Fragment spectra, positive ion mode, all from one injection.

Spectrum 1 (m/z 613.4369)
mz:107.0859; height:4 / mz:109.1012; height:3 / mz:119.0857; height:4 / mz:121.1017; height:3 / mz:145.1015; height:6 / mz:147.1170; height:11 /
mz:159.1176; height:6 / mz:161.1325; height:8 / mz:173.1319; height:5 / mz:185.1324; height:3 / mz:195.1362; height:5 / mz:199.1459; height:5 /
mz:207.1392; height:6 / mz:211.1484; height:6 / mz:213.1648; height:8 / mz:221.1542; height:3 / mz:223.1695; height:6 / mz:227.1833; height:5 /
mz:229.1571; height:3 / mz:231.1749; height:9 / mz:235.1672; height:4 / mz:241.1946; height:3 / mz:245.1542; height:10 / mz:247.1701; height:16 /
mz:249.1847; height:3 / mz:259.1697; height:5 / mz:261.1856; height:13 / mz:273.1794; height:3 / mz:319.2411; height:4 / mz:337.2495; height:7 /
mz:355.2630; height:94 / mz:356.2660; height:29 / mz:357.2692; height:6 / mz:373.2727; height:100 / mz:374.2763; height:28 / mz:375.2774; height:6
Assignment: Low-mass fragments fit 173.1319 C13H17+, 161.1325 C12H17+, 159.1176 C12H15+, 147.1170 C11H15+, 145.1015 C11H13+. No formula scored well. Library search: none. RT 158 s.

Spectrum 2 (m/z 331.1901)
mz:113.1052; height:7 / mz:130.0731; height:8 / mz:133.0662; height:8 / mz:145.0630; height:6 / mz:145.1042; height:6 / mz:147.0793; height:9 /
mz:149.0613; height:9 / mz:149.0942; height:6 / mz:161.0607; height:10; annotation:C10H9O2+ (C10H18O2 lost) / mz:163.0754; height:16; annotation:C10H11O2+ (C10H16O2 lost) / mz:173.1339; height:7 / mz:175.1113; height:13; annotation:C12H15O+ (C8H12O3 lost) /
mz:184.0920; height:9 / mz:187.0748; height:16; annotation:C12H11O2+ (C8H16O2 lost) / mz:187.1160; height:6 / mz:188.0799; height:7 / mz:189.0812; height:6 / mz:201.1287; height:6 /
mz:202.1252; height:6 / mz:203.1065; height:100; annotation:C13H15O2+ (C7H12O2 lost) / mz:204.1102; height:14 / mz:205.1138; height:7 / mz:211.1110; height:7; annotation:C15H15O+ (C5H12O3 lost) / mz:215.1073; height:15; annotation:C14H15O2+ (C6H12O2 lost) /
mz:216.1113; height:7 / mz:217.1240; height:7 / mz:218.1523; height:10 / mz:225.1304; height:11 / mz:229.1219; height:24; annotation:C15H17O2+ (C5H10O2 lost) / mz:242.1338; height:8 /
mz:243.1368; height:17; annotation:C16H19O2+ (C4H8O2 lost) / mz:243.1731; height:12; annotation:C17H23O+ (C3H4O3 lost) / mz:257.1974; height:6 / mz:271.1745; height:6 / mz:285.1873; height:11 / mz:331.1908; height:39; annotation:precursor
Assignment: Likely formula C20H26O4 ([M+H]+, ion C20H27O4+). Confidence 0.73. RT 161 s.
Candidates for C20H26O4 [M+H]+, with the chance of each: CC(C)c1cc2c(cc1O)C(=O)CC1C(C)(C(=O)O)CCCC21C 0.15; CC(C)c1cc(O)c2c(c1)C(=O)CC1C(C)(C(=O)O)CCCC21C (in silico) 0.03; something else 0.82

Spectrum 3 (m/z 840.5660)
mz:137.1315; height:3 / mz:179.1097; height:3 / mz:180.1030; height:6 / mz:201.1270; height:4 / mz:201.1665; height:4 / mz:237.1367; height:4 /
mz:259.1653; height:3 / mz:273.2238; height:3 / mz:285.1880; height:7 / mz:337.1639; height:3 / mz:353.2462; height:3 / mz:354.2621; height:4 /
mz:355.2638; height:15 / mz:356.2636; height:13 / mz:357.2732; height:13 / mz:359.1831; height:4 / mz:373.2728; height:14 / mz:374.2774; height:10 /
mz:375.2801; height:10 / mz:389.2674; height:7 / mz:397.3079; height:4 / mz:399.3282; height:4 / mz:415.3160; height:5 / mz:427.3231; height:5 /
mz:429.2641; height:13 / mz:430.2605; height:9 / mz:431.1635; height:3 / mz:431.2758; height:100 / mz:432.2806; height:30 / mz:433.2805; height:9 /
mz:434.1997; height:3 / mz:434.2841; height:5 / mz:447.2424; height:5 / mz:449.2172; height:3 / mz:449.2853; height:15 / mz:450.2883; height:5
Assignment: Composition C48H80NaO10+; not identified further. What was isolated is the M+1 isotope of that ion. Confidence 0.98. RT 162 s.

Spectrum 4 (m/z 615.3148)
mz:146.0580; height:9; annotation:C7H9NNaO+ / mz:147.0657; height:2 / mz:148.0729; height:2 / mz:164.0705; height:1 / mz:166.0870; height:1 / mz:180.1020; height:7; annotation:C10H14NO2+ /
mz:181.1033; height:1 / mz:184.0740; height:2 / mz:188.0709; height:1 / mz:190.0838; height:6; annotation:C9H13NNaO2+ / mz:202.0843; height:52; annotation:C10H13NNaO2+ / mz:203.0872; height:5 /
mz:220.0964; height:1 / mz:281.1310; height:1 / mz:281.1634; height:6 / mz:303.1696; height:2 / mz:313.1526; height:100; annotation:C16H22N2NaO3+ / mz:314.1543; height:18 /
mz:315.1667; height:6 / mz:325.1519; height:45 / mz:326.1550; height:9 / mz:327.1646; height:3 / mz:329.1052; height:2 / mz:347.1266; height:1 /
mz:365.1365; height:1 / mz:366.1502; height:2 / mz:367.1606; height:4 / mz:368.1705; height:2 / mz:490.2278; height:7 / mz:491.2343; height:2 /
mz:492.2427; height:1 / mz:508.2179; height:1 / mz:615.3132; height:24; annotation:precursor
Assignment: Likely Urobilinogen, CCC1=C(C)C(Cc2[nH]c(Cc3[nH]c(CC4NC(=O)C(C)=C4CC)c(C)c3CCC(=O)O)c(CCC(=O)O)c2C)NC1=O (C33H44N4O6, [M+Na]+). Class: Tetrapyrroles and derivatives. Confidence 0.72. RT 164 s.
Candidates for C33H44N4O6 [M+Na]+, with the chance of each: Urobilinogen, CCC1=C(C)C(Cc2[nH]c(Cc3[nH]c(CC4NC(=O)C(C)=C4CC)c(C)c3CCC(=O)O)c(CCC(=O)O)c2C)NC1=O 0.72; CCC1=C(C)C(Cc2[nH]c(Cc3[nH]c(CC4NC(=O)C(CC)=C4C)c(C)c3CCC(=O)O)c(CCC(=O)O)c2C)NC1=O 0.08; something else 0.20

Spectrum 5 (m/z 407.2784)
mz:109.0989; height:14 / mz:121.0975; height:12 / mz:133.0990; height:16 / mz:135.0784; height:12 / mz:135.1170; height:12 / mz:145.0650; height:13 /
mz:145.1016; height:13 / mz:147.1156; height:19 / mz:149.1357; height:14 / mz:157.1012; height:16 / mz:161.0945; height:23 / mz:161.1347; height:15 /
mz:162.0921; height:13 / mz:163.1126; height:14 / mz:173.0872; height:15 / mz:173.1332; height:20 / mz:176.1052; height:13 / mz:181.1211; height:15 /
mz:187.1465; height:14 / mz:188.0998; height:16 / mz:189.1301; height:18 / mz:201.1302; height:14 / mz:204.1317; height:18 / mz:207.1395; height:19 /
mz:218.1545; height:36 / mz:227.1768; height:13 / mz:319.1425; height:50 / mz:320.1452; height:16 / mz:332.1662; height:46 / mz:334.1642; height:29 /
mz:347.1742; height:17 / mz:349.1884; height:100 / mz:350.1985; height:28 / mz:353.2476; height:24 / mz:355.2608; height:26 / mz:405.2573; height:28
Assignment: Best ion formula, uncertain: C24H39O5+. Some main peaks are unassigned, so the spectrum may be mixed. RT 165 s.

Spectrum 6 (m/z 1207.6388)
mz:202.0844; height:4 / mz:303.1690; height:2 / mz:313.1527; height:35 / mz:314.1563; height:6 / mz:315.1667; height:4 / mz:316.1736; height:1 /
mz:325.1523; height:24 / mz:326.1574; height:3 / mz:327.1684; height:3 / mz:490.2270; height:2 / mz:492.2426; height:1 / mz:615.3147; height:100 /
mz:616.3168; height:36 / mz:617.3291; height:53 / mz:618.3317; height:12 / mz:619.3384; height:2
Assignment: Composition C66H88N8NaO12+; not identified further. Some main peaks are unassigned, so the spectrum may be mixed. RT 165 s.

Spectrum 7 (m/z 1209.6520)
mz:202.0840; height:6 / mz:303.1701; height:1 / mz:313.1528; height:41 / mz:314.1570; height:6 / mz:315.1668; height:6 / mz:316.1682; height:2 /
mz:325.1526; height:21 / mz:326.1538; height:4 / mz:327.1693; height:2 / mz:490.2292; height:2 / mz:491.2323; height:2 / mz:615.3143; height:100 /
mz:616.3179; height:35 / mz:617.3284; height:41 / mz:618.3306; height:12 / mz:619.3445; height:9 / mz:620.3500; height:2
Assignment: Best ion formula, uncertain: C66H88N8NaO12+. What was isolated is the M+2 isotope of that ion. RT 169 s.

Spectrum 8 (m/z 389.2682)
mz:95.0852; height:55; annotation:C7H11+ / mz:107.0851; height:33; annotation:C8H11+ / mz:119.0868; height:30 / mz:123.0805; height:33; annotation:C8H11O+ / mz:131.0854; height:52; annotation:C10H11+ / mz:133.1020; height:46; annotation:C10H13+ /
mz:135.1162; height:34; annotation:C10H15+ / mz:143.0858; height:34; annotation:C11H11+ / mz:145.1011; height:76; annotation:C11H13+ / mz:147.1173; height:100; annotation:C11H15+ / mz:157.1012; height:79; annotation:C12H13+ / mz:159.1167; height:96; annotation:C12H15+ /
mz:161.1349; height:66 / mz:173.0991; height:31 / mz:173.1323; height:35; annotation:C13H17+ / mz:175.1119; height:31; annotation:C12H15O+ / mz:175.1513; height:34 / mz:183.1157; height:33 /
mz:185.1333; height:54; annotation:C14H17+ / mz:187.1477; height:50; annotation:C14H19+ / mz:197.1339; height:44 / mz:199.1482; height:71; annotation:C15H19+ (C9H18O4 lost) / mz:201.1628; height:43; annotation:C15H21+ (C9H16O4 lost) / mz:207.1386; height:34; annotation:C13H19O2+ (C11H18O2 lost) /
mz:211.1500; height:44 / mz:213.1649; height:56; annotation:C16H21+ (C8H16O4 lost) / mz:215.1814; height:49 / mz:229.1595; height:36; annotation:C16H21O+ (C8H16O3 lost) / mz:245.1532; height:30; annotation:C16H21O2+ (C8H16O2 lost) / mz:309.2540; height:38 /
mz:327.2662; height:62 / mz:335.2372; height:59; annotation:C24H31O+ (3 H2O lost) / mz:337.2534; height:33 / mz:353.2448; height:100 / mz:355.2614; height:67 / mz:371.2579; height:34; annotation:C24H35O3+ (H2O lost)
Assignment: Composition C24H37O4+; not identified further. Confidence 1.00. RT 170 s.

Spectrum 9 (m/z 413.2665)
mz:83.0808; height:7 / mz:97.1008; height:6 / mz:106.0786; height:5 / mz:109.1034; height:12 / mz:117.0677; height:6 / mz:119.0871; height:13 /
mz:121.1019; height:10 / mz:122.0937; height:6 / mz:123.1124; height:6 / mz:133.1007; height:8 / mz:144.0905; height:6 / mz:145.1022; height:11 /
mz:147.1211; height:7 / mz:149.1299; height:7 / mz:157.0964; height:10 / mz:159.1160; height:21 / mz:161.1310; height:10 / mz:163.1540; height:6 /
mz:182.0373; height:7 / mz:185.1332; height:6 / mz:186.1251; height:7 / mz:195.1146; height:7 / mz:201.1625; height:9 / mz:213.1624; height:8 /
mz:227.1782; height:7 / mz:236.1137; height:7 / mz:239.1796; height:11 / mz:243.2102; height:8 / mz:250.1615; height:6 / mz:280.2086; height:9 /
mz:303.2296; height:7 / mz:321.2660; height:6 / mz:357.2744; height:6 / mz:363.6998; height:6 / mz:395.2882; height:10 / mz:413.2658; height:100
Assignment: Likely formula C24H38O4 ([M+Na]+, ion C24H38NaO4+). RT 172 s.

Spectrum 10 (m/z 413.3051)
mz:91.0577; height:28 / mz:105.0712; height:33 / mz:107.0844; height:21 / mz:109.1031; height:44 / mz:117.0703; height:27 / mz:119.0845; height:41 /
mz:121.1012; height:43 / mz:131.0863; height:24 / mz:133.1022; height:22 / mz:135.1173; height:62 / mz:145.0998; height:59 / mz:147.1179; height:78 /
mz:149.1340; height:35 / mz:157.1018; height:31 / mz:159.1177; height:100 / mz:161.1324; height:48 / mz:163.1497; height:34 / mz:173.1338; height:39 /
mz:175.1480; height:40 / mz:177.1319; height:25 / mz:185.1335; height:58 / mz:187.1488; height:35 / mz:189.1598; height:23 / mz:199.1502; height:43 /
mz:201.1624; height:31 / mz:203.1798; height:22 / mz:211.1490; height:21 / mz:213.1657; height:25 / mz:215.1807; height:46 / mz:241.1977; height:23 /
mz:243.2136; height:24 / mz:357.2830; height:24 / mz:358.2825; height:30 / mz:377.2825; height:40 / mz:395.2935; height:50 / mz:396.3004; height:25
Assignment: Composition C27H41O3+; not identified further. RT 173 s.

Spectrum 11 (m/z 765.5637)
mz:135.1173; height:4; annotation:C10H15+ / mz:147.1183; height:4 / mz:151.1107; height:3 / mz:161.1341; height:3 / mz:163.1491; height:4 / mz:175.1490; height:4 /
mz:181.1235; height:6 / mz:191.1444; height:3 / mz:193.1215; height:3 / mz:195.1397; height:3 / mz:201.1642; height:5; annotation:C15H21+ / mz:209.1537; height:4; annotation:C13H21O2+ /
mz:215.1822; height:3 / mz:221.1537; height:3 / mz:229.1956; height:3 / mz:243.2116; height:5; annotation:C18H27+ / mz:247.1716; height:4 / mz:261.1853; height:6; annotation:C17H25O2+ /
mz:263.1939; height:3 / mz:275.2006; height:3 / mz:319.2404; height:3 / mz:321.2558; height:4 / mz:337.2525; height:18; annotation:C24H33O+ / mz:338.2551; height:6 /
mz:339.2660; height:9 / mz:340.2702; height:4 / mz:353.2437; height:3 / mz:355.2626; height:56; annotation:C24H35O2+ / mz:356.2665; height:19 / mz:357.2780; height:100; annotation:C24H37O2+ /
mz:358.2821; height:22 / mz:359.2864; height:4 / mz:371.2573; height:3 / mz:373.2732; height:41; annotation:C24H37O3+ / mz:374.2775; height:10 / mz:391.2853; height:7; annotation:C24H39O4+
Assignment: Best ion formula, uncertain: C48H77O7+. Class: Steroids and steroid derivatives. This scan alone may not settle the call. Confidence 0.90. RT 175 s.

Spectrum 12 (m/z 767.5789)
mz:109.1015; height:4 / mz:135.1183; height:5 / mz:147.1185; height:6 / mz:161.1358; height:9 / mz:163.1468; height:6 / mz:187.1503; height:5 /
mz:189.1647; height:4 / mz:195.1399; height:7 / mz:199.1494; height:4; annotation:C15H19+ / mz:201.1628; height:5; annotation:C15H21+ / mz:209.1541; height:5; annotation:C13H21O2+ / mz:215.1770; height:7 /
mz:221.1544; height:4 / mz:223.1707; height:4 / mz:229.1967; height:4 / mz:243.2087; height:5 / mz:247.1714; height:4 / mz:261.1834; height:4 /
mz:299.2017; height:4; annotation:C20H27O2+ / mz:309.2578; height:18; annotation:C23H33+ / mz:321.2560; height:6; annotation:C24H33+ / mz:337.2504; height:10 / mz:339.2691; height:15; annotation:C24H35O+ / mz:355.2631; height:38; annotation:C24H35O2+ /
mz:356.2627; height:10 / mz:357.2783; height:100; annotation:C24H37O2+ / mz:358.2833; height:35 / mz:359.2885; height:7 / mz:373.2718; height:45; annotation:C24H37O3+ / mz:374.2760; height:14 /
mz:375.2169; height:7; annotation:C22H31O5+ / mz:375.2886; height:5; annotation:C24H39O3+ / mz:377.2304; height:5; annotation:C22H33O5+ / mz:391.2840; height:15; annotation:C24H39O4+ / mz:392.2871; height:5 / mz:413.2674; height:5; annotation:C26H37O4+
Assignment: Tentatively CC(CCC(=O)OC1CCC2(C)C(C1)CC(O)C1C2CCC2(C)C(C(C)CCC(=O)O)CCC12)C1CCC2C3C(O)CC4CC(O)CCC4(C)C3CCC12C or a related isomer (C48H78O7, [M+H]+). Class: Steroids and steroid derivatives. Confidence 0.52. RT 177 s.
Candidates for C48H78O7 [M+H]+, with the chance of each: CC(CCC(=O)OC1CCC2(C)C(CCC3C2CC(O)C2(C)C(C(C)CCC(=O)O)CCC32)C1)C1CCC2C3CCC4CC(O)CCC4(C)C3CC(O)C12C 0.10; CC(CCC(=O)OC1CCC2(C)C(C1)CC(O)C1C2CCC2(C)C(C(C)CCC(=O)O)CCC12)C1CCC2C3C(O)CC4CC(O)CCC4(C)C3CCC12C 0.10; CC(CCC(=O)O)C1CCC2C3C(O)CC4CC(OC(=O)CCC(C)C5CCC6C7CCC8CC(O)CCC8(C)C7CC(O)C56C)CCC4(C)C3CCC12C 0.04; CC(CCC(=O)OC1CCC2(C)C(CCC3C2CC(O)C2(C)C(C(C)CCC(=O)O)CCC32)C1)C1CCC2C3C(O)CC4CC(O)CCC4(C)C3CCC12C 0.03; something else 0.73

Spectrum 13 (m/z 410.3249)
mz:105.0684; height:6 / mz:107.0844; height:7 / mz:131.0849; height:6; annotation:C10H11+ / mz:133.1015; height:8; annotation:C10H13+ / mz:135.1178; height:10; annotation:C10H15+ / mz:145.1013; height:36; annotation:C11H13+ /
mz:147.1170; height:17; annotation:C11H15+ / mz:149.1324; height:19; annotation:C11H17+ / mz:157.1019; height:6; annotation:C12H13+ / mz:159.1161; height:11; annotation:C12H15+ / mz:161.1336; height:14 / mz:173.1337; height:9 /
mz:175.1480; height:6; annotation:C13H19+ / mz:185.1344; height:6 / mz:187.1482; height:7; annotation:C14H19+ / mz:193.1242; height:6 / mz:199.1482; height:24; annotation:C15H19+ / mz:201.1636; height:17; annotation:C15H21+ /
mz:213.1641; height:12; annotation:C16H21+ (C8H23NO4 lost) / mz:215.1796; height:17; annotation:C16H23+ (C8H21NO4 lost) / mz:227.1447; height:6 / mz:227.1805; height:13 / mz:229.1592; height:7 / mz:245.1533; height:9 /
mz:247.1698; height:6 / mz:259.1694; height:8 / mz:309.2575; height:100; annotation:C23H33+ (CH11NO4 lost) / mz:310.2606; height:32 / mz:319.2431; height:9 / mz:337.2507; height:26 /
mz:338.2554; height:10 / mz:355.2625; height:70 / mz:356.2668; height:29 / mz:357.2743; height:15 / mz:373.2740; height:14 / mz:374.2773; height:8
Assignment: Tentatively Deoxycholic acid, CC(CCC(=O)O)C1CCC2C3CCC4CC(O)CCC4(C)C3CC(O)C12C or a related isomer (C24H40O4, [M+NH4]+). Class: Steroids and steroid derivatives. Confidence 0.65. RT 177 s.
Candidates for C24H40O4 [M+NH4]+, with the chance of each: Deoxycholic acid, CC(CCC(=O)O)C1CCC2C3CCC4CC(O)CCC4(C)C3CC(O)C12C 0.06; CC(CCC(=O)O)C1CCC2C3CCC4CC(O)CCC4(C)C3C(O)CC12C 0.05; 11beta,12beta-Dihydroxy-5beta-cholan-24-oic Acid, CC(CCC(=O)O)C1CCC2C3CCC4CCCCC4(C)C3C(O)C(O)C12C 0.04; 3-keto Petromyzonol, CC(CCCO)C1CCC2C3C(O)CC4CC(=O)CCC4(C)C3CC(O)C12C 0.04; CC(CCC(=O)O)C1CC(O)C2C3CCC4CC(O)CCC4(C)C3CCC12C 0.03; something else 0.78

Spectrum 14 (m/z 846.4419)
mz:103.0365; height:2 / mz:107.0854; height:2 / mz:111.0434; height:3 / mz:119.0857; height:100; annotation:C9H11+ / mz:120.0879; height:11 / mz:127.0359; height:2 /
mz:129.0535; height:8 / mz:133.0691; height:2 / mz:134.0652; height:2 / mz:135.0807; height:48; annotation:C9H11O+ / mz:136.0829; height:5 / mz:147.0657; height:6; annotation:C6H11O4+ /
mz:177.0874; height:2 / mz:181.1027; height:2 / mz:184.0715; height:2 / mz:207.1002; height:2 / mz:237.1455; height:2 / mz:263.1294; height:2 /
mz:267.1833; height:2 / mz:281.1375; height:27; annotation:C15H21O5+ / mz:282.1425; height:5 / mz:295.1220; height:5 / mz:299.2565; height:3 / mz:313.1514; height:2 /
mz:318.2978; height:2 / mz:319.3044; height:2 / mz:411.2353; height:2 / mz:415.2111; height:61; annotation:C24H31O6+ / mz:416.2131; height:13 / mz:417.2223; height:4 /
mz:432.2452; height:3 / mz:433.2400; height:2 / mz:434.3575; height:2 / mz:437.1202; height:2 / mz:437.1926; height:20; annotation:C33H25O+ / mz:438.1979; height:4
Assignment: Best ion formula, uncertain: C48H64NO12+. This ion alone may not settle the call. Confidence 0.69. RT 185 s.

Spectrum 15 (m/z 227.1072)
mz:91.0544; height:21; annotation:C7H7+ (C8H8O2 lost) / mz:95.0469; height:8 / mz:103.0537; height:13; annotation:C8H7+ (C7H8O2 lost) / mz:115.0539; height:12; annotation:C9H7+ (C6H8O2 lost) / mz:121.0644; height:39; annotation:C8H9O+ (C7H6O lost) / mz:128.0613; height:14; annotation:C10H8+• /
mz:129.0661; height:9 / mz:134.0360; height:12; annotation:C8H6O2+• / mz:140.0614; height:7 / mz:141.0706; height:12; annotation:C11H9+ (C4H6O2 lost) / mz:143.0885; height:8 / mz:149.0613; height:7 /
mz:152.0623; height:38; annotation:C12H8+• / mz:153.0687; height:16 / mz:155.0865; height:15; annotation:C12H11+ (C3H4O2 lost) / mz:165.0707; height:100; annotation:C13H9+ (C2H6O2 lost) / mz:166.0766; height:44 / mz:167.0852; height:26; annotation:C13H11+ (C2H4O2 lost) /
mz:168.0907; height:11 / mz:169.0640; height:14; annotation:C12H9O+ (C3H6O lost) / mz:176.0597; height:28 / mz:177.0694; height:20; annotation:C14H9+ (CH6O2 lost) / mz:178.0789; height:33 / mz:179.0852; height:12 /
mz:181.0632; height:9 / mz:182.0736; height:10 / mz:183.0776; height:13 / mz:184.0871; height:11 / mz:194.0732; height:58; annotation:C14H10O+• / mz:195.0801; height:47; annotation:C14H11O+ (CH4O lost) /
mz:196.0898; height:12 / mz:209.0975; height:7 / mz:211.0748; height:19; annotation:C14H11O2+ (CH4 lost) / mz:212.0840; height:32; annotation:C14H12O2+• / mz:213.0854; height:8 / mz:227.1064; height:10; annotation:precursor
Assignment: Tentatively Pinosylvin methyl ether, COc1cc(O)cc(C=Cc2ccccc2)c1 (C15H14O2, [M+H]+). Class: Stilbenes. Confidence 0.62. RT 186 s.
Candidates for C15H14O2 [M+H]+, with the chance of each: Pinosylvin methyl ether, COc1cc(O)cc(C=Cc2ccccc2)c1 0.62; 5-methoxy-2-[(E)-2-phenylethenyl]phenol, COc1ccc(C=Cc2ccccc2)c(O)c1 0.06; something else 0.32

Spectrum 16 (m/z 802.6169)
mz:133.0998; height:2 / mz:135.1184; height:2 / mz:149.1322; height:5; annotation:C11H17+ / mz:161.1333; height:4 / mz:175.1482; height:6; annotation:C13H19+ / mz:181.1244; height:3 /
mz:184.0723; height:5 / mz:189.1618; height:3 / mz:195.1399; height:3 / mz:203.1810; height:2 / mz:207.1368; height:3 / mz:221.1538; height:3 /
mz:222.1593; height:3 / mz:229.1964; height:3 / mz:243.2124; height:2 / mz:257.2208; height:2 / mz:263.2054; height:2 / mz:275.1996; height:3 /
mz:321.2545; height:4 / mz:339.2701; height:8; annotation:C24H35O+ / mz:353.2487; height:2 / mz:355.2618; height:2 / mz:357.2777; height:100; annotation:C24H37O2+ / mz:358.2818; height:29 /
mz:359.2854; height:6 / mz:373.2753; height:3 / mz:375.2878; height:4 / mz:392.3163; height:4; annotation:C24H42NO3+ / mz:407.2554; height:2 / mz:410.3253; height:19; annotation:C24H44NO4+ /
mz:411.3298; height:3 / mz:412.2899; height:2 / mz:414.2679; height:2 / mz:415.2343; height:3 / mz:415.2794; height:3 / mz:431.2407; height:2
Assignment: Tentatively Deoxycholic acid, CC(CCC(=O)O)C1CCC2C3CCC4CC(O)CCC4(C)C3CC(O)C12C or a related isomer (C24H40O4, [2M+NH4]+). This ion alone may not settle the call. Confidence 0.51. RT 190 s.

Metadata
Species: Mus musculus
Mass spectrometer: impact
Material: feces
Genotype: ApoE knockout
Title: ApoE-Knockout Mice Hypoxia Antibiotics
Accession: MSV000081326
